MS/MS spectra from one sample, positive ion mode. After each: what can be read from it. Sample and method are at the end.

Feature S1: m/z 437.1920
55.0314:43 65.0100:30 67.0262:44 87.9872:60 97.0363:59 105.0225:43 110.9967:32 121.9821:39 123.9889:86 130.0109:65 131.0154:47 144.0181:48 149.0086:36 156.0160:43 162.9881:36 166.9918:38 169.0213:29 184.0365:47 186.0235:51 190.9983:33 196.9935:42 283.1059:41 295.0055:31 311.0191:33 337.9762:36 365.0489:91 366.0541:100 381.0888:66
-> Tentative composition C24H30NaO6+. This scan alone may not settle the call. Much of the strong signal is not assigned to this ion. RT = 2.2 min

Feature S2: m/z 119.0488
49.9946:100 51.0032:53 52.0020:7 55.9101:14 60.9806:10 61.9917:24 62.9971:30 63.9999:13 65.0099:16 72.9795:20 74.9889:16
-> Tentative composition C8H7O+. Much of the strong signal is not assigned to this ion. RT = 2.2 min

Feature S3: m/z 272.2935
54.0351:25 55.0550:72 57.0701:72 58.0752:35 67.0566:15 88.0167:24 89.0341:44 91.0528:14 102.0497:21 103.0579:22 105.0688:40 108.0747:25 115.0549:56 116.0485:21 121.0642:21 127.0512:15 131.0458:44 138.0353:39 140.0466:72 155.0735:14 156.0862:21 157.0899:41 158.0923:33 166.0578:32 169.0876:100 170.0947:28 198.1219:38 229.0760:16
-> Tentative composition C17H38NO+. This scan alone may not settle the call. Much of the strong signal is not assigned to this ion. RT = 2.2 min

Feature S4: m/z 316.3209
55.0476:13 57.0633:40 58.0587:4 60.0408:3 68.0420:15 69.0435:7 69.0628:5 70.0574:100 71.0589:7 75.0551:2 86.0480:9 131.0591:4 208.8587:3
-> Tentative composition C19H42NO2+. This scan alone may not settle the call. Much of the strong signal is not assigned to this ion. RT = 2.3 min

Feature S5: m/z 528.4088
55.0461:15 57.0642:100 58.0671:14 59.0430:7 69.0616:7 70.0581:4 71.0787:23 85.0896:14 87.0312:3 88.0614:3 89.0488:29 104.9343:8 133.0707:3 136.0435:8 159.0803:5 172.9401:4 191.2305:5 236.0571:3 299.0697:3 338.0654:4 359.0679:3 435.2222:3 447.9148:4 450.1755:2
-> Tentative composition C26H58NO9+. This scan alone may not settle the call. Much of the strong signal is not assigned to this ion. RT = 2.3 min

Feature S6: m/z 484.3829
55.0539:8[C4H7+] 57.0702:100[C4H9+] 58.0648:8 69.0713:7[C5H9+] 71.0844:14[C5H11+] 73.0578:5 87.0454:8 88.0774:3 89.0585:21[C4H9O2+] 93.0301:10 94.0397:3 115.0550:3 132.0388:6 134.9736:4 136.0524:2 137.0462:3 137.0951:3 162.0561:5 249.0967:4 300.1894:6 339.0359:6
-> C24H54NO8+; most likely C24H50O8 as [M+NH4]+. No structure assigned. Class: Organooxygen compounds. RT = 2.3 min.
Chance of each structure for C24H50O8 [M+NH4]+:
CCCCCCCCCCOCCOCCOCCOCCOCCOCCOCCO, p=50%
CC(C)CCCCCCCOCCOCCOCCOCCOCCOCCOCCO, p=5%
CCCCCCCCOCCOCCOCCOCCOCCOCCOCCOCC, p=4%
not listed, p=41%

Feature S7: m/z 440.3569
51.0232:11[C4H3+] 53.0362:7 55.0558:6 57.0687:100[C4H9+] 58.0735:35 70.0613:15 71.0823:7 73.0636:2 83.0825:6 89.0565:28 89.0803:2 90.0601:12 95.0830:8 97.1056:7 105.0694:3 119.0815:4 168.1390:4[C10H18NO+] 174.0966:5 179.0667:5 184.1034:4 193.0672:6 221.1120:4 241.0859:6 297.1169:4
-> Likely CCCCCCCCCCOCCOCCOCCOCCOCCOCCO or a close isomer (C22H46O7, [M+NH4]+). RT = 2.3 min.
Chance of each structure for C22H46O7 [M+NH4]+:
CCCCCCCCCCOCCOCCOCCOCCOCCOCCO, p=71%
not listed, p=29%

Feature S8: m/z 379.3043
51.0208:7 53.0386:6[C4H5+] 55.0533:31[C4H7+] 57.0696:100[C4H9+] 58.0725:5 65.0381:25[C5H5+] 70.9540:5 71.0833:16 84.0446:5 91.0495:4 92.0472:6 106.0601:5 141.0388:8[C3H9O6+] 165.0742:5[C6H13O5+] 168.0673:4 176.0609:10 191.0542:8 192.0748:9 194.0926:4 203.0680:5 204.0756:35 205.0823:20 219.0849:7 220.0864:6 229.7409:4 282.1037:6 295.1156:6 296.1289:6
-> Tentative composition C20H43O6+. This ion alone may not settle the call. RT = 2.3 min

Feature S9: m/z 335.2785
55.0531:18[C4H7+] 57.0695:100[C4H9+] 58.0725:4 95.0348:3 171.0975:4 219.1004:7 237.1077:7 240.8890:9 290.0854:4
-> Tentative composition C18H39O5+. RT = 2.4 min.
Chance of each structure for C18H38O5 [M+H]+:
2-[2-[2-(2-decoxyethoxy)ethoxy]ethoxy]ethanol, CCCCCCCCCCOCCOCCOCCOCCO, p=14%
not listed, p=86%

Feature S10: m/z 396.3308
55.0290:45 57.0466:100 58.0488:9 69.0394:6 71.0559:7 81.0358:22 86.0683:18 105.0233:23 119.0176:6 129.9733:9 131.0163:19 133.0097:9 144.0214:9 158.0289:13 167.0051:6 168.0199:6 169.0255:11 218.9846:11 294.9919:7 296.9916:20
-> Tentative composition C20H46NO6+. This scan alone may not settle the call. Much of the strong signal is not assigned to this ion. RT = 2.4 min

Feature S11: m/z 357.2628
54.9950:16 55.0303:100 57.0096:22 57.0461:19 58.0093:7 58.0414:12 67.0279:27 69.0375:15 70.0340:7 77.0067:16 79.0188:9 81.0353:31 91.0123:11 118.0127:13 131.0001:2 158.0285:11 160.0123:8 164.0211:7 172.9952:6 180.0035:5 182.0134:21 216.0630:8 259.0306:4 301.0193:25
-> Tentative composition C20H37O5+. This scan alone may not settle the call. Much of the strong signal is not assigned to this ion. RT = 2.4 min

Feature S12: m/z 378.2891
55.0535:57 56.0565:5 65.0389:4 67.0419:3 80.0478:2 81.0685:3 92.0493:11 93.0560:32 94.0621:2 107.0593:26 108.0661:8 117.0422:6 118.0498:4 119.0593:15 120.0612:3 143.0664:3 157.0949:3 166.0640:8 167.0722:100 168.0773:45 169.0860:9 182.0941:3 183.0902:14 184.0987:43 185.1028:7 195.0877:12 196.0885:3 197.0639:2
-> Fragments with one fitting formula: 92.0493 C6H6N+, 55.0535 C4H7+. No confident formula. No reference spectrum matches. RT = 2.4 min

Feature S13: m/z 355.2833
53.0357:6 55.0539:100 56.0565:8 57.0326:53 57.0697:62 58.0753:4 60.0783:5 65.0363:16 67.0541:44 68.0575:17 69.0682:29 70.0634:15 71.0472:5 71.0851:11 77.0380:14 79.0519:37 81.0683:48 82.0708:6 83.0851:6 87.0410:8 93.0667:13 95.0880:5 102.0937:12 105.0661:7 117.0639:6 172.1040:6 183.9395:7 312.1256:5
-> Fragments with one fitting formula: 117.0639 C4H9N2O2+, 83.0851 C6H11+, 71.0851 C5H11+, 70.0634 C4H8N+, 69.0682 C5H9+, 67.0541 C5H7+, 57.0697 C4H9+, 57.0326 C3H5O+, 55.0539 C4H7+. No confident formula. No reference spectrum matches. RT = 2.4 min

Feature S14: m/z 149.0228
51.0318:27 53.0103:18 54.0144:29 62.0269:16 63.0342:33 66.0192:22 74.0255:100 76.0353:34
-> Tentative composition C8H5O3+. Much of the strong signal is not assigned to this ion. RT = 2.5 min

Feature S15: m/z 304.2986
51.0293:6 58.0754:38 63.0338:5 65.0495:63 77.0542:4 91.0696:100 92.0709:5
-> The ion is C21H38N+. Much of the strong signal is not assigned to this ion. RT = 2.5 min

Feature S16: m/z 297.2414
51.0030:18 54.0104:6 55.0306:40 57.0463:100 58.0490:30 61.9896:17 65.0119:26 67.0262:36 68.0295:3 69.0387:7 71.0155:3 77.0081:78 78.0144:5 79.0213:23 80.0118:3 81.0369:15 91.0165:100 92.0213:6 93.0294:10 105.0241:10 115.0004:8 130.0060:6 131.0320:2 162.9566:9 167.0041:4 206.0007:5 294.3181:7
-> The ion is C18H33O3+. This scan alone may not settle the call. Much of the strong signal is not assigned to this ion. RT = 2.6 min

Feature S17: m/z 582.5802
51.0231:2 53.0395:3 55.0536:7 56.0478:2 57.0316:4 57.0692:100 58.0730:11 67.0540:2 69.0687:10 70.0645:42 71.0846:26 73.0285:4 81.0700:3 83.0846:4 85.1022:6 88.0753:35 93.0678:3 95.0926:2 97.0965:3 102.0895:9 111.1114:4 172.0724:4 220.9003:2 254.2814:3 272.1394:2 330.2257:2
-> Tentative formulas, best first: C37H76NO3+ (score 0.81, explains 77%). The first would be C37H75NO3 as [M+H]+. Under C37H76NO3+: assigned ions: 102.0895 C5H12NO+, 88.0753 C4H10NO+, 85.1022 C6H13+, 73.0285 C3H5O2+, 71.0846 C5H11+, 70.0645 C4H8N+, 69.0687 C5H9+, 57.0692 C4H9+, 55.0536 C4H7+. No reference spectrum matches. RT = 2.6 min

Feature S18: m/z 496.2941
55.0518:78 57.0702:100[C4H9+] 67.0528:24 69.0709:36[C5H9+] 70.0674:28 70.0780:4 117.0532:24 120.0872:5 183.0957:8 275.1535:4 353.2061:20
-> Tentative composition C28H44NNaO3P+. This ion alone may not settle the call. RT = 2.9 min

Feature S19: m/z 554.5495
55.0534:9[C4H7+] 57.0691:100[C4H9+] 58.0722:13 59.0468:2 67.0521:5 69.0682:6[C5H9+] 70.0639:49 71.0466:3 71.0850:27[C5H11+] 72.0900:3 73.0278:4[C3H5O2+] 81.0694:3 83.0844:2 85.1017:4[C6H13+] 88.0746:40 89.0769:2 95.0823:6 99.0394:3 102.0894:5 103.0918:3 105.0692:6[C8H9+] 106.0853:7 238.1520:2 311.2940:4[C20H39O2+] 312.2821:2
-> Tentative composition C35H72NO3+. RT = 3.0 min

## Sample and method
Organism or sample type: Antarctic bacteria
Instrument: Agilent QTOF
Study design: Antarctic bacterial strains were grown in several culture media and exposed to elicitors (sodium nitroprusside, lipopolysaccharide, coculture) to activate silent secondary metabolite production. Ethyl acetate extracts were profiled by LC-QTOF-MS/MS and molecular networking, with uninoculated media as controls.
Treatment: sodium nitroprusside (SNP)
Medium: M2
Data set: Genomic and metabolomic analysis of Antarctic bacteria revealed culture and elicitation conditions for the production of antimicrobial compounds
